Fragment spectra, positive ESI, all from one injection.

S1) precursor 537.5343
281.2944/305 <C18H37N2+>;282.2783/999 <C18H36NO+>;299.3047/210 <C18H39N2O+>;537.5343/75 <C34H69N2O2+ precursor>
-> [M+H]+ of C34H68N2O2; probably N-[2-(hexadecanoylamino)ethyl]hexadecanamide, CCCCCCCCCCCCCCCC(=O)NCCNC(=O)CCCCCCCCCCCCCCC or a near isomer. Likely class: Fatty Acyls. Estimated probability 0.73. tR 6.7 min.
Candidates for C34H68N2O2 [M+H]+, with the chance of each: N-[2-(hexadecanoylamino)ethyl]hexadecanamide, CCCCCCCCCCCCCCCC(=O)NCCNC(=O)CCCCCCCCCCCCCCC: 0.73 | 2-hexyl-N-[2-(2-hexyldecanoylamino)ethyl]decanamide, CCCCCCCCC(CCCCCC)C(=O)NCCNC(=O)C(CCCCCC)CCCCCCCC: 0.04 | not listed: 0.23

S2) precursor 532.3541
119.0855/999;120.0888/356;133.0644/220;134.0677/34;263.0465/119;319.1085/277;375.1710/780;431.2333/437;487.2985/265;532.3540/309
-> Tentative composition C31H48NO6+. What was isolated is the M+2 isotope of that ion. tR 6.7 min.

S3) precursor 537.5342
281.2945/305 <C18H37N2+>;282.2785/999 <C18H36NO+>;299.3049/211 <C18H39N2O+>;537.5344/75 <C34H69N2O2+ precursor>
-> [M+H]+ of C34H68N2O2; probably N-[2-(hexadecanoylamino)ethyl]hexadecanamide, CCCCCCCCCCCCCCCC(=O)NCCNC(=O)CCCCCCCCCCCCCCC or a near isomer. Likely class: Fatty Acyls. Estimated probability 0.73. tR 6.3 min.
Candidates for C34H68N2O2 [M+H]+, with the chance of each: N-[2-(hexadecanoylamino)ethyl]hexadecanamide, CCCCCCCCCCCCCCCC(=O)NCCNC(=O)CCCCCCCCCCCCCCC: 0.73 | 2-hexyl-N-[2-(2-hexyldecanoylamino)ethyl]decanamide, CCCCCCCCC(CCCCCC)C(=O)NCCNC(=O)C(CCCCCC)CCCCCCCC: 0.04 | not listed: 0.23

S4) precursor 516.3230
263.0463/210 <C13H12O4P+>;319.1088/458 <C17H20O4P+>;375.1717/999 <C21H28O4P+>;431.2339/431 <C25H36O4P+>;487.2961/257 <C29H44O4P+>
-> Tentative composition C30H47NO4P+. This ion alone may not settle the call. Estimated probability 0.89. tR 6.4 min.

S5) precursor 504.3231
263.0461/182 <C13H12O4P+>;319.1088/409 <C17H20O4P+>;375.1716/999 <C21H28O4P+>;431.2339/449 <C25H36O4P+>;487.2963/300 <C29H44O4P+>
-> Tentatively CC(C)(C)c1cc2c(c(C(C)(C)C)c1)OP(=O)(O)Oc1c(cc(C(C)(C)C)cc1C(C)(C)C)C2 (C29H43O4P, [M+NH4]+). Estimated probability 0.63. tR 6.3 min.
Candidates for C29H43O4P [M+NH4]+, with the chance of each: CC(C)(C)c1cc2c(c(C(C)(C)C)c1)OP(=O)(O)Oc1c(cc(C(C)(C)C)cc1C(C)(C)C)C2: 0.63 | not listed: 0.37

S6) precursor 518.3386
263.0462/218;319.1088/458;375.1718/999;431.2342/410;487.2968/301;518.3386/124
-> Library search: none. Tentative formulas, best first: C30H49NO4P+ (100% of fragment height). Mass differences fit CH5N to 487.2968. tR 6.6 min.

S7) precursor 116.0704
88.0757/999 <C4H10NO+>;116.0705/394 <C5H10NO2+ precursor>
-> Ion C5H10NO2+, likely [M+H]+ of C5H9NO2; structure open. Estimated probability 0.87. tR 6.7 min.

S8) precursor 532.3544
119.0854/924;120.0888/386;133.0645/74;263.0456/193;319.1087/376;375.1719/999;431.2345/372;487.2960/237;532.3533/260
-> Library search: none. No formula scored well. Mass differences fit C2H7N to 487.2960. tR 6.5 min.

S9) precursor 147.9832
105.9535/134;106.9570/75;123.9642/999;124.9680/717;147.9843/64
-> Reads as inorganic or metal-containing ion. Estimated probability 0.80. tR 6.6 min.

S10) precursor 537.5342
281.2945/311 <C18H37N2+>;282.2784/999 <C18H36NO+>;299.3048/217 <C18H39N2O+>;537.5343/75 <C34H69N2O2+ precursor>
-> [M+H]+ of C34H68N2O2; probably N-[2-(hexadecanoylamino)ethyl]hexadecanamide, CCCCCCCCCCCCCCCC(=O)NCCNC(=O)CCCCCCCCCCCCCCC or a near isomer. Likely class: Fatty Acyls. Estimated probability 0.73. tR 6.4 min.
Candidates for C34H68N2O2 [M+H]+, with the chance of each: N-[2-(hexadecanoylamino)ethyl]hexadecanamide, CCCCCCCCCCCCCCCC(=O)NCCNC(=O)CCCCCCCCCCCCCCC: 0.73 | 2-hexyl-N-[2-(2-hexyldecanoylamino)ethyl]decanamide, CCCCCCCCC(CCCCCC)C(=O)NCCNC(=O)C(CCCCCC)CCCCCCCC: 0.04 | not listed: 0.23

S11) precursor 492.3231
251.0466/364 <C12H12O4P+>;307.1086/544 <C16H20O4P+>;363.1717/999 <C20H28O4P+>;419.2341/459 <C24H36O4P+>;475.2958/148 <C28H44O4P+>
-> Tentatively bis(2,4-ditert-butylphenyl) hydrogen phosphate, CC(C)(C)c1ccc(OP(=O)(O)Oc2ccc(C(C)(C)C)cc2C(C)(C)C)c(C(C)(C)C)c1 (C28H43O4P, [M+NH4]+). Likely class: Organic phosphoric acids and derivatives. Estimated probability 0.64. tR 6.5 min.
Candidates for C28H43O4P [M+NH4]+, with the chance of each: bis(2,4-ditert-butylphenyl) hydrogen phosphate, CC(C)(C)c1ccc(OP(=O)(O)Oc2ccc(C(C)(C)C)cc2C(C)(C)C)c(C(C)(C)C)c1: 0.64 | bis(2,6-ditert-butylphenyl) hydrogen phosphate, CC(C)(C)c1cccc(C(C)(C)C)c1OP(=O)(O)Oc1c(C(C)(C)C)cccc1C(C)(C)C: 0.04 | bis(3,5-ditert-butylphenyl) hydrogen phosphate, CC(C)(C)c1cc(OP(=O)(O)Oc2cc(C(C)(C)C)cc(C(C)(C)C)c2)cc(C(C)(C)C)c1: 0.03 | not listed: 0.29

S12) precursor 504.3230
263.0462/202 <C13H12O4P+>;319.1089/421 <C17H20O4P+>;375.1717/999 <C21H28O4P+>;431.2341/460 <C25H36O4P+>;487.2966/325 <C29H44O4P+>
-> Tentatively CC(C)(C)c1cc2c(c(C(C)(C)C)c1)OP(=O)(O)Oc1c(cc(C(C)(C)C)cc1C(C)(C)C)C2 (C29H43O4P, [M+NH4]+). Estimated probability 0.63. tR 6.6 min.
Candidates for C29H43O4P [M+NH4]+, with the chance of each: CC(C)(C)c1cc2c(c(C(C)(C)C)c1)OP(=O)(O)Oc1c(cc(C(C)(C)C)cc1C(C)(C)C)C2: 0.63 | not listed: 0.37

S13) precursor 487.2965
263.0462/400 <C13H12O4P+>;319.1088/534 <C17H20O4P+>;375.1716/999 <C21H28O4P+>;431.2340/215 <C25H36O4P+>
-> Tentatively CC(C)(C)c1cc2c(c(C(C)(C)C)c1)OP(=O)(O)Oc1c(cc(C(C)(C)C)cc1C(C)(C)C)C2 (C29H43O4P, [M+H]+). Likely class: Organic phosphoric acids and derivatives. Estimated probability 0.54. tR 6.7 min.
Candidates for C29H43O4P [M+H]+, with the chance of each: CC(C)(C)c1cc2c(c(C(C)(C)C)c1)OP(=O)(O)Oc1c(cc(C(C)(C)C)cc1C(C)(C)C)C2: 0.54 | CC(C)(C)c1ccc2c(C(C)(C)C)c1Cc1c(C(C)(C)C)ccc(c1C(C)(C)C)OP(=O)(O)O2: 0.04 | COP1(=O)Oc2c(cc(C(C)(C)C)cc2C(C)(C)C)-c2cc(C(C)(C)C)cc(C(C)(C)C)c2O1: 0.04 | CC(C)(C)c1cc2c(c(C(C)(C)C)c1)Cc1c(cc(C(C)(C)C)cc1C(C)(C)C)OP(=O)(O)O2: 0.04 | not listed: 0.34

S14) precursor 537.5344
281.2945/308 <C18H37N2+>;282.2784/999 <C18H36NO+>;299.3048/219 <C18H39N2O+>;537.5344/72 <C34H69N2O2+ precursor>
-> [M+H]+ of C34H68N2O2; probably N-[2-(hexadecanoylamino)ethyl]hexadecanamide, CCCCCCCCCCCCCCCC(=O)NCCNC(=O)CCCCCCCCCCCCCCC or a near isomer. Likely class: Fatty Acyls. Estimated probability 0.73. tR 6.6 min.
Candidates for C34H68N2O2 [M+H]+, with the chance of each: N-[2-(hexadecanoylamino)ethyl]hexadecanamide, CCCCCCCCCCCCCCCC(=O)NCCNC(=O)CCCCCCCCCCCCCCC: 0.73 | 2-hexyl-N-[2-(2-hexyldecanoylamino)ethyl]decanamide, CCCCCCCCC(CCCCCC)C(=O)NCCNC(=O)C(CCCCCC)CCCCCCCC: 0.04 | not listed: 0.23

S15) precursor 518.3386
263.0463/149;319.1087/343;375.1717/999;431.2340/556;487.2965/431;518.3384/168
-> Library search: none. Tentative formulas, best first: C30H49NO4P+ (97% of fragment height). Mass differences fit CH5N to 487.2965. tR 6.4 min.

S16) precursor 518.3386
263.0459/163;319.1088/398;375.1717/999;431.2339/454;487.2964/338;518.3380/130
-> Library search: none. Tentative formulas, best first: C30H49NO4P+ (100% of fragment height). Mass differences fit CH5N to 487.2964. tR 6.5 min.

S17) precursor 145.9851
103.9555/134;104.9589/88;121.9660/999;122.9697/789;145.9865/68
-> Reads as inorganic or metal-containing ion. Estimated probability 0.80. tR 6.6 min.

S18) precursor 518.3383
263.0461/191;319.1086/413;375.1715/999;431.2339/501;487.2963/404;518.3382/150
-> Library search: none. Tentative formulas, best first: C30H49NO4P+ (97% of fragment height). Mass differences fit CH5N to 487.2963. tR 6.4 min.

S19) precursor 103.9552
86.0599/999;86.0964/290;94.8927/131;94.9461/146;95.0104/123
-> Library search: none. No formula scored well. tR 6.4 min.

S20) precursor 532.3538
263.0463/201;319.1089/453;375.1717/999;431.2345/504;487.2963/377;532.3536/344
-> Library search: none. Tentative formulas, best first: C31H51NO4P+ (100% of fragment height). Mass differences fit C2H7N to 487.2963. tR 6.3 min.

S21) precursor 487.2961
263.0462/392 <C13H12O4P+>;319.1089/519 <C17H20O4P+>;375.1717/999 <C21H28O4P+>;431.2341/195 <C25H36O4P+>
-> Tentatively CC(C)(C)c1cc2c(c(C(C)(C)C)c1)OP(=O)(O)Oc1c(cc(C(C)(C)C)cc1C(C)(C)C)C2 (C29H43O4P, [M+H]+). Likely class: Organic phosphoric acids and derivatives. Estimated probability 0.54. tR 6.4 min.
Candidates for C29H43O4P [M+H]+, with the chance of each: CC(C)(C)c1cc2c(c(C(C)(C)C)c1)OP(=O)(O)Oc1c(cc(C(C)(C)C)cc1C(C)(C)C)C2: 0.54 | CC(C)(C)c1ccc2c(C(C)(C)C)c1Cc1c(C(C)(C)C)ccc(c1C(C)(C)C)OP(=O)(O)O2: 0.04 | COP1(=O)Oc2c(cc(C(C)(C)C)cc2C(C)(C)C)-c2cc(C(C)(C)C)cc(C(C)(C)C)c2O1: 0.04 | CC(C)(C)c1cc2c(c(C(C)(C)C)c1)Cc1c(cc(C(C)(C)C)cc1C(C)(C)C)OP(=O)(O)O2: 0.04 | not listed: 0.34

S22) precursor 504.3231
263.0462/212 <C13H12O4P+>;319.1090/432 <C17H20O4P+>;375.1718/999 <C21H28O4P+>;431.2342/439 <C25H36O4P+>;487.2966/290 <C29H44O4P+>
-> Tentatively CC(C)(C)c1cc2c(c(C(C)(C)C)c1)OP(=O)(O)Oc1c(cc(C(C)(C)C)cc1C(C)(C)C)C2 (C29H43O4P, [M+NH4]+). Estimated probability 0.63. tR 6.5 min.
Candidates for C29H43O4P [M+NH4]+, with the chance of each: CC(C)(C)c1cc2c(c(C(C)(C)C)c1)OP(=O)(O)Oc1c(cc(C(C)(C)C)cc1C(C)(C)C)C2: 0.63 | not listed: 0.37

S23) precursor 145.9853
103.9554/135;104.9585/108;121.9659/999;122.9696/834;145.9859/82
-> Reads as inorganic or metal-containing ion. Estimated probability 0.80. tR 6.3 min.

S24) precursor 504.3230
263.0461/192 <C13H12O4P+>;319.1088/418 <C17H20O4P+>;375.1716/999 <C21H28O4P+>;431.2339/451 <C25H36O4P+>;487.2964/309 <C29H44O4P+>
-> Tentatively CC(C)(C)c1cc2c(c(C(C)(C)C)c1)OP(=O)(O)Oc1c(cc(C(C)(C)C)cc1C(C)(C)C)C2 (C29H43O4P, [M+NH4]+). Estimated probability 0.63. tR 6.4 min.
Candidates for C29H43O4P [M+NH4]+, with the chance of each: CC(C)(C)c1cc2c(c(C(C)(C)C)c1)OP(=O)(O)Oc1c(cc(C(C)(C)C)cc1C(C)(C)C)C2: 0.63 | not listed: 0.37

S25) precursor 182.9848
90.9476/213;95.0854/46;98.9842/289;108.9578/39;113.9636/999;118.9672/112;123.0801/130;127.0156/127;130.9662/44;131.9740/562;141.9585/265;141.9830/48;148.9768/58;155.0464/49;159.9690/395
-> Likely iron adduct ion: FeC5H7N2O2+. Estimated probability 0.93. tR 6.3 min.

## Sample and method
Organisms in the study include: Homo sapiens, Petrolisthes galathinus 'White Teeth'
Mass spectrometer: Q Exactive
Preparation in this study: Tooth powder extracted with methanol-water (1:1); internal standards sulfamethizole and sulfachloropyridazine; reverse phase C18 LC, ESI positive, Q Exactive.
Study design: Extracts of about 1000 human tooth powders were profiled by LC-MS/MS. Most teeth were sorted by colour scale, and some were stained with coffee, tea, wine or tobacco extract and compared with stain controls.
Sample: extract: methanol-water (1:1); method: C18 reverse phase, ESI positive, Q Exactive
Data set: phase2 1000 teeth
MassIVE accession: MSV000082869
